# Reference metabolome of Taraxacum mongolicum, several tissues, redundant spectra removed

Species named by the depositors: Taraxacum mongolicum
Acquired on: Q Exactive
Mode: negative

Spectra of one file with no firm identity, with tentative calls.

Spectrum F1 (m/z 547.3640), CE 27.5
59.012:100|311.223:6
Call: Ion formula C32H51O7-; adduct and structure open.

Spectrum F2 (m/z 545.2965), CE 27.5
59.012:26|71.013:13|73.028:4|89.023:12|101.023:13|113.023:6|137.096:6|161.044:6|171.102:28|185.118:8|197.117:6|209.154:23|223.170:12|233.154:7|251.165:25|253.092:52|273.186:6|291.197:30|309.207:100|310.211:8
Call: Ion formula C27H45O11-; adduct and structure open.

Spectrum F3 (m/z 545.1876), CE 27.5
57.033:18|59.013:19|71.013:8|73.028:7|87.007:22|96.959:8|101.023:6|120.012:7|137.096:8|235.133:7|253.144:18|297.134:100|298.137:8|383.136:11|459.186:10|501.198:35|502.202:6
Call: Ion C24H33O14-, likely [M-H]- of C24H34O14; structure open.
Fragment ions: 253.144 = C14H21O4- | 297.134 = C15H21O6- | 383.136 = C18H23O9- | 501.198 = C23H33O12- (loss of CO2)

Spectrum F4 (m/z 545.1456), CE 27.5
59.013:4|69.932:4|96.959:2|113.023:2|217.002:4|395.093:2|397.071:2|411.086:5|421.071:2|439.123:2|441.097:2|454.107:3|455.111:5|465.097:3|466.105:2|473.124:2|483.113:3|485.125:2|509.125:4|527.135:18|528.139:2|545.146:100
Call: Ion formula C30H25O10-; adduct and structure open.

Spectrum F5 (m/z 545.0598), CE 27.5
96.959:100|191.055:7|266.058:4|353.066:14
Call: Likely inorganic or metal-containing ion.

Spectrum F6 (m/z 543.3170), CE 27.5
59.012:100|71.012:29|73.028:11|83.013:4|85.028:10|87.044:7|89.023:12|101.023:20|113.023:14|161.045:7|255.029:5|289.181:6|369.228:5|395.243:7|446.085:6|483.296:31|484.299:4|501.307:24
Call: Losses from the precursor: C2H2O to 501.307, C2H4O2 to 483.296.

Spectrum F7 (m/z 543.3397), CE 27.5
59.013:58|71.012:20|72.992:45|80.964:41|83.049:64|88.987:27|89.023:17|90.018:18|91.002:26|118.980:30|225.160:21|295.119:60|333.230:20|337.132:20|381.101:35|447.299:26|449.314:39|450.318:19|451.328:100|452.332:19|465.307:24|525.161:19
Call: Ion formula probably C26H47N4O8-.
Fragment ions: 225.160 = C12H21N2O2- | 295.119 = C15H19O6- | 447.299 = C24H39N4O4- (loss of C2H8O4)

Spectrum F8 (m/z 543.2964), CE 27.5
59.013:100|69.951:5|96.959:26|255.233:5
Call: Ion formula C31H43O8-; adduct and structure open.

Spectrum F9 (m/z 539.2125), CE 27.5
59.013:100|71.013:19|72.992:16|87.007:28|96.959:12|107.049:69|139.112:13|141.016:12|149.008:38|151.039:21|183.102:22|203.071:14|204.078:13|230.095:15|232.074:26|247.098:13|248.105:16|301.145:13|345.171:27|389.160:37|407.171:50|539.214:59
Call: Candidate ion formulas, none certain: C20H36N4O11P- (score 0.19, explains 93%). Losses from the precursor: C5H8O4 to 407.171.

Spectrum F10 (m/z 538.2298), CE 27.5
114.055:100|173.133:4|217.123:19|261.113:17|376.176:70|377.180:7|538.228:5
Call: Ion formula probably C26H36NO11-.
Fragment ions: 217.123 = C14H17O2- | 261.113 = C15H17O4- | 376.176 = C20H26NO6- | 538.228 = C26H36NO11- precursor

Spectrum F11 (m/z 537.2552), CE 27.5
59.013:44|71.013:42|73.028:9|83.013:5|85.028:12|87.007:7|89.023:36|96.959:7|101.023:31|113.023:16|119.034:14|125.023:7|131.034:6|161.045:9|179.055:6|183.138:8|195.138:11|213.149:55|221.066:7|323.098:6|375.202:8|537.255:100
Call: Ion formula probably C24H41O13-. The call may need more than this one scan.

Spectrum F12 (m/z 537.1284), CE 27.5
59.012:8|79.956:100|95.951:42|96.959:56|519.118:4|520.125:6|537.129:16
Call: Ion C21H29O14S-, likely [M-H]- of C21H30O14S; structure open.

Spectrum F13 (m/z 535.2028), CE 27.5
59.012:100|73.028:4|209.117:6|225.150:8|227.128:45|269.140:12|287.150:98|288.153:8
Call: Ion C23H35O14-, likely [M-H]- of C23H36O14; structure open.

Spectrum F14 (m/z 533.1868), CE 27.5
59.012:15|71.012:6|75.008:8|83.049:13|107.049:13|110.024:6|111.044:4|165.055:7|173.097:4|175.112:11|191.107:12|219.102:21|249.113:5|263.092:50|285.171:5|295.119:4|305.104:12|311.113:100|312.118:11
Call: Ion formula probably C23H33O14-.

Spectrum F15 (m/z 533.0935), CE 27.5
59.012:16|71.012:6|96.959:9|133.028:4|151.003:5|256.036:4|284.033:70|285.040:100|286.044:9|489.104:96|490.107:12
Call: Ion formula C24H21O14-; adduct and structure open.
Fragment ions: 284.033 = C15H8O6-• | 489.104 = C23H21O12- (loss of CO2)

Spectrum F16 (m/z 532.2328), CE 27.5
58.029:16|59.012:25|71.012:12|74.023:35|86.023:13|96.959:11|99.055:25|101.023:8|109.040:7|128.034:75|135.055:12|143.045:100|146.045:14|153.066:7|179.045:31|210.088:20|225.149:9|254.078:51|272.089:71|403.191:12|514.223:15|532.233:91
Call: Losses from the precursor: H2O to 514.223, C5H7NO3 to 403.191.

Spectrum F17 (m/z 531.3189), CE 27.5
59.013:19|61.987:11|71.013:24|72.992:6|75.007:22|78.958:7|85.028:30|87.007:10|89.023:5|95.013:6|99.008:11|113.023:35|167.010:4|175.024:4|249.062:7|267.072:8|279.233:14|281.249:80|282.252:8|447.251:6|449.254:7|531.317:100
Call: Candidate ion formulas, none certain: C28H43N4O6- (score 0.37, explains 77%).

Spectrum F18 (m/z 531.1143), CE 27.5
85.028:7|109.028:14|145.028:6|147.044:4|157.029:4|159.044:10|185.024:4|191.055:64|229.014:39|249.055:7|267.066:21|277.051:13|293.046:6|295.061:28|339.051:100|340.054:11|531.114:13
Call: Ion C25H23O13-, likely [M-H]- of C25H24O13; structure open.

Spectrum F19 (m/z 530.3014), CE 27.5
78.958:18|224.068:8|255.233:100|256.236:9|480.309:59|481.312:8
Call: Probably LPC 16:0, C24H50NO7P, as [M+Cl]-.
Fragment ions: 255.233 = C16H31O2- | 480.309 = C23H47NO7P- (loss of CH3Cl)

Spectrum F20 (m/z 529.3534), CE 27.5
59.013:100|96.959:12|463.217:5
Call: Ion C32H49O6-, likely [M-H]- of C32H50O6; structure open.

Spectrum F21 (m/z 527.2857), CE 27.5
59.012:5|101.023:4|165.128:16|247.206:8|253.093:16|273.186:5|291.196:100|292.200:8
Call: Ion C27H43O10-, likely [M-H]- of C27H44O10; structure open. Likely class: Fatty Acyls.
Fragment ions: 253.093 = C9H17O8- | 273.186 = C18H25O2- | 291.196 = C18H27O3-

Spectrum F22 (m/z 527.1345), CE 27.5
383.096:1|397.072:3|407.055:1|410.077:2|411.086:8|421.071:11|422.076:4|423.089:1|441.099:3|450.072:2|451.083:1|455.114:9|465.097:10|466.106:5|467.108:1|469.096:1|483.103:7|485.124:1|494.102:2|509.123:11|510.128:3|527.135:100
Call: Ion C30H23O9-, likely [M-H]- of C30H24O9; structure open.
